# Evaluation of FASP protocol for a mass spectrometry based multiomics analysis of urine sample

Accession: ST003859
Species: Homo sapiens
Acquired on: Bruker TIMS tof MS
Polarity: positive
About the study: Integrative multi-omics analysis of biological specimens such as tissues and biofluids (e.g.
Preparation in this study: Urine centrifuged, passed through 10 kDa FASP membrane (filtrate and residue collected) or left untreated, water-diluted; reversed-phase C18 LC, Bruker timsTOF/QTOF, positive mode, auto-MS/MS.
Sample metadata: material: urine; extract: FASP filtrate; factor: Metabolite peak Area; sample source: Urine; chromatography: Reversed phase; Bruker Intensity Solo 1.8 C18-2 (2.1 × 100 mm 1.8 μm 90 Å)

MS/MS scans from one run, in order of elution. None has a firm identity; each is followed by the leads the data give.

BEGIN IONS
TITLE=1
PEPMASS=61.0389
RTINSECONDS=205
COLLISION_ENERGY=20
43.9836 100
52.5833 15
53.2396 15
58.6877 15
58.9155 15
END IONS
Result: The ion is CH5N2O+. This scan alone may not settle the call. Much of the strong signal is not assigned to this ion.

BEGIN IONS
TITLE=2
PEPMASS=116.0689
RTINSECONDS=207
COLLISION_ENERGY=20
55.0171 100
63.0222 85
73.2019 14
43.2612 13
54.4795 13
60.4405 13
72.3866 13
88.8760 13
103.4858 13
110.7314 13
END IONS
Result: Ion formula probably C5H10NO2+.
Annotated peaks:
63.0222 = C5H3+ (2 H2O + NH3 lost)
55.0171 = C3H3O+ (C2H7NO lost)

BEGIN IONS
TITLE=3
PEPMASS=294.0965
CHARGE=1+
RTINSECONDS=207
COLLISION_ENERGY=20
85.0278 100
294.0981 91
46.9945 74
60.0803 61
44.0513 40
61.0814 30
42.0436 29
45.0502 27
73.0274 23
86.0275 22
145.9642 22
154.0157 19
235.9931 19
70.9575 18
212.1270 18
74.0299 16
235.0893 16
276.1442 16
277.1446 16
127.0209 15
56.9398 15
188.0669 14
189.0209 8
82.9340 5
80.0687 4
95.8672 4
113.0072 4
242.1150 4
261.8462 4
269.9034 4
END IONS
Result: Low-mass fragments fit 73.0274 C3H5O2+, 60.0803 C3H10N+.

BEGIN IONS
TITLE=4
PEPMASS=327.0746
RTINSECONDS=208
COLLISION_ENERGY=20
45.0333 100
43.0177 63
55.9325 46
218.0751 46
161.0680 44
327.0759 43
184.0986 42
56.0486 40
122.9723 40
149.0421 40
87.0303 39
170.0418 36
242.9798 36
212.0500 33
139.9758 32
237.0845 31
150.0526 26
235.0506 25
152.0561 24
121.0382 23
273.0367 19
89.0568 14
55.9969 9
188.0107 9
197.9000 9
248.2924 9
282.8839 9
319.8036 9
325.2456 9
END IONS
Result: Low-mass fragments fit 56.0486 C3H6N+, 45.0333 C2H5O+, 43.0177 C2H3O+.

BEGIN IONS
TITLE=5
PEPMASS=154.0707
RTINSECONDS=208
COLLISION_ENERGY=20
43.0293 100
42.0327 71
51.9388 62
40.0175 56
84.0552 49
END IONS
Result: Ion formula probably C5H8N5O+.
Annotated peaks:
84.0552 = C3H6N3+ (C2H2N2O lost)
42.0327 = C2H4N+
40.0175 = C2H2N+
Candidates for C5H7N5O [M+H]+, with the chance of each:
Hydracarbazine, NNc1ccc(C(N)=O)nn1 0.32
other 0.68

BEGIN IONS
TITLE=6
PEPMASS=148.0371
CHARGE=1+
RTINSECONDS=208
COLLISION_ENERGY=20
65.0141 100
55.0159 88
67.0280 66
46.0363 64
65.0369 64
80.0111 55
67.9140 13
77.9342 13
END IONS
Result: Ion formula probably C8H6NO2+. This scan alone may not settle the call. Much of the strong signal is not assigned to this ion.

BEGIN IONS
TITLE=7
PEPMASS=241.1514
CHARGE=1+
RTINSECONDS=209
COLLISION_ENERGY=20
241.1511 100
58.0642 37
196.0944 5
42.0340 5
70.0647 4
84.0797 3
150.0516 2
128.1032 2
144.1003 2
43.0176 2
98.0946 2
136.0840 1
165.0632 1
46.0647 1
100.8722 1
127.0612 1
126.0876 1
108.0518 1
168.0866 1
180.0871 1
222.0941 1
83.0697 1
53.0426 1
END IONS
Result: Ion formula probably C12H21N2O3+.
Annotated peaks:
241.1511 = C12H21N2O3+ (precursor)
196.0944 = C10H14NO3+ (C2H7N lost)
144.1003 = C7H14NO2+ (C5H7NO lost)
98.0946 = C6H12N+
84.0797 = C5H10N+
70.0647 = C4H8N+
58.0642 = C3H8N+
43.0176 = C2H3O+
42.0340 = C2H4N+

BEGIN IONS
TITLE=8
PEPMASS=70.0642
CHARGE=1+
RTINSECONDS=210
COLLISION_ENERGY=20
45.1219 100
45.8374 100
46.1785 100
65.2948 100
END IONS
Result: The ion is C4H8N+. This scan alone may not settle the call. Much of the strong signal is not assigned to this ion.

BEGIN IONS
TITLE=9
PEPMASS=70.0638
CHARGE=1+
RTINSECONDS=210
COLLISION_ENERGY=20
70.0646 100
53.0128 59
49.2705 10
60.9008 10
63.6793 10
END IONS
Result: The ion is C4H8N+. This scan alone may not settle the call.

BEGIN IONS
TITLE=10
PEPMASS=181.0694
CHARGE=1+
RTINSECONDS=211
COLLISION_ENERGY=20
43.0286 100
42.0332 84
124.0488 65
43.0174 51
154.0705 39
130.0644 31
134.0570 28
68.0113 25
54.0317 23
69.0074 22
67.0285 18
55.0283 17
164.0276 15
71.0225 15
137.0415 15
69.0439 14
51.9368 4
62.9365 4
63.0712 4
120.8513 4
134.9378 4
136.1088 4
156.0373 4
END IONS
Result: Ion C7H9N4O2+, likely [M+H]+ of C7H8N4O2; structure open.
Annotated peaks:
124.0488 = C5H6N3O+ (C2H3NO lost)
71.0225 = C2H3N2O+
69.0439 = C3H5N2+
69.0074 = C2HN2O+
67.0285 = C3H3N2+
55.0283 = C2H3N2+
54.0317 = C3H4N+
43.0174 = C2H3O+
42.0332 = C2H4N+
Candidates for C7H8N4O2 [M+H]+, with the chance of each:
Paraxanthine, Cn1c(O)nc2ncn(C)c2c1=O 0.18
Theophylline, Cn1c(=O)c2[nH]cnc2n(C)c1=O 0.06
other 0.76

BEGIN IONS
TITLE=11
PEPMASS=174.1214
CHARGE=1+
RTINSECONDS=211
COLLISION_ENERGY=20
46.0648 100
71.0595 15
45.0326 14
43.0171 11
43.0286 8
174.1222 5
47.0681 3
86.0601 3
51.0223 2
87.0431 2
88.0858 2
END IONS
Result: Ion C7H16N3O2+, likely [M+H]+ of C7H15N3O2; structure open. Likely class: Carboxylic acids and derivatives.
Annotated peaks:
174.1222 = C7H16N3O2+ (precursor)
71.0595 = C3H7N2+
46.0648 = C2H8N+
45.0326 = C2H5O+
43.0171 = C2H3O+
Candidates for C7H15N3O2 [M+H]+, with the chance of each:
4-[[amino(dimethylamino)methylidene]amino]butanoic acid, CN(C)C(N)=NCCCC(=O)O 0.45
other 0.55

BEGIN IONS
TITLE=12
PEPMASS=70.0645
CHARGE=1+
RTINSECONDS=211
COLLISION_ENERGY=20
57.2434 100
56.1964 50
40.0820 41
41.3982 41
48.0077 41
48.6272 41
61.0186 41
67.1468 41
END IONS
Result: The ion is C4H8N+. This scan alone may not settle the call. Much of the strong signal is not assigned to this ion.

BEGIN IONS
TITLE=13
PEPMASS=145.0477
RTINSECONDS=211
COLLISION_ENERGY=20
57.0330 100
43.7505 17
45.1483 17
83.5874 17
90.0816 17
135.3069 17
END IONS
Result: Ion formula probably C6H9O4+. This scan alone may not settle the call.
Annotated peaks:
57.0330 = C3H5O+ (C3H4O3 lost)

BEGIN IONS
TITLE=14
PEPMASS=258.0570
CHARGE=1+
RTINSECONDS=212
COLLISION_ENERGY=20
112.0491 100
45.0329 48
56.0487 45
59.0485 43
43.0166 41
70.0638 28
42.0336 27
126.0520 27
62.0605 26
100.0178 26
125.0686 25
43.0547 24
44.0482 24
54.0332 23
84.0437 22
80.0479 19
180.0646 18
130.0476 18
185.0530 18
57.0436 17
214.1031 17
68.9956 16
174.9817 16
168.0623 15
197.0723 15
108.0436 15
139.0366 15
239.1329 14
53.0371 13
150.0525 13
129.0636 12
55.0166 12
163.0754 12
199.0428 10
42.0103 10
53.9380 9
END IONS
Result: Ion formula probably C10H12NO7+. May be an in-source fragment.
Annotated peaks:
180.0646 = C9H10NO3+ (CH2O4 lost)
150.0525 = C8H8NO2+
139.0366 = C7H7O3+
130.0476 = C5H8NO3+
108.0436 = C6H6NO+
84.0437 = C4H6NO+
80.0479 = C5H6N+
70.0638 = C4H8N+
68.9956 = C3HO2+
62.0605 = C2H8NO+
59.0485 = C3H7O+
56.0487 = C3H6N+
55.0166 = C3H3O+
54.0332 = C3H4N+
53.0371 = C4H5+
45.0329 = C2H5O+
44.0482 = C2H6N+
43.0547 = C3H7+
43.0166 = C2H3O+
42.0336 = C2H4N+

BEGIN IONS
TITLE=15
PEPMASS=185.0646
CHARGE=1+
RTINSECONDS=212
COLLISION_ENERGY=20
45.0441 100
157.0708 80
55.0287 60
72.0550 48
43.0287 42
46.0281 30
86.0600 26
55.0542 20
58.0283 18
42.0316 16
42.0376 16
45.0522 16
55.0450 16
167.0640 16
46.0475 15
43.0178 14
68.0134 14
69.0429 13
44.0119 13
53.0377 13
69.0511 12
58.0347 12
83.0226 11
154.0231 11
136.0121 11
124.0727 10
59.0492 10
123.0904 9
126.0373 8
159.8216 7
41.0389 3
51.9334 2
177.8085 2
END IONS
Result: Ion C6H9N4O3+, likely [M+H]+ of C6H8N4O3; structure open. This scan alone may not settle the call.
Annotated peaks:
157.0708 = C5H9N4O2+ (CO lost)
154.0231 = C5H4N3O3+ (CH5N lost)
86.0600 = C4H8NO+ (C2HN3O2 lost)
83.0226 = C3H3N2O+
69.0429 = C3H5N2+
68.0134 = C3H2NO+
59.0492 = C3H7O+
58.0283 = C2H4NO+
55.0542 = C4H7+
55.0287 = C2H3N2+
53.0377 = C4H5+
46.0281 = CH4NO+
44.0119 = CH2NO+
43.0178 = C2H3O+
Candidates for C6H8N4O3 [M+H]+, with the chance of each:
N-(6-amino-3-methyl-2,4-dioxo-1H-pyrimidin-5-yl)formamide, Cn1c(=O)[nH]c(N)c(NC=O)c1=O 0.17
2-hydroxy-1-methyl-2,3,7,9-tetrahydropurine-6,8-dione, CN1C(=O)c2[nH]c(=O)[nH]c2NC1O 0.05
other 0.78

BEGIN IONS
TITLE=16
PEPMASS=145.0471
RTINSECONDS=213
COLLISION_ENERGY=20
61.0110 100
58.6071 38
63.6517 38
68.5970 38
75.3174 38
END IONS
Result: Ion formula probably C6H9O4+. This scan alone may not settle the call. Much of the strong signal is not assigned to this ion.
